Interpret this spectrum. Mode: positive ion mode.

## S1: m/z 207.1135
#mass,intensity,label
70.0656,1.000,C4H8N+
84.0445,0.127,C4H6NO+
98.0601,0.083,C5H8NO+
99.0917,0.222,C5H11N2+
109.0761,0.174,C6H9N2+ (loss of C5H6O2)
115.0867,0.142,C5H11N2O+ (loss of C6H4O)
123.0916,0.068,
136.0761,0.072,C8H10NO+ (loss of C3H5NO)
149.0708,0.072,C8H9N2O+ (loss of C3H6O)
149.1077,0.130,C9H13N2+ (loss of C2H2O2)
150.0916,0.072,C9H12NO+ (loss of C2H3NO)
151.0862,0.082,C8H11N2O+ (loss of C3H4O)
163.0862,0.146,C9H11N2O+ (loss of C2H4O)
163.1227,0.082,C10H15N2+ (loss of CO2)
165.1031,0.094,C9H13N2O+ (loss of C2H2O)
177.1015,0.076,
181.0978,0.080,C9H13N2O2+ (loss of C2H2)
191.0819,0.551,C10H11N2O2+ (loss of CH4)
191.1186,0.699,
192.0844,0.096,
192.1019,0.201,
193.1343,0.107,
Interpretation: Best ion formula, uncertain: C11H15N2O2+. Estimated probability 0.57. Observed at 0.7 min.

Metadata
Sample origin: Homo sapiens
Instrument: Q Exactive
Material: tooth crown (enamel and dentin)
Treatment: peroxymonosulfate bleaching
Method: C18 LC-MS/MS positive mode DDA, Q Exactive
Project: phase 3 300 human teeth samples
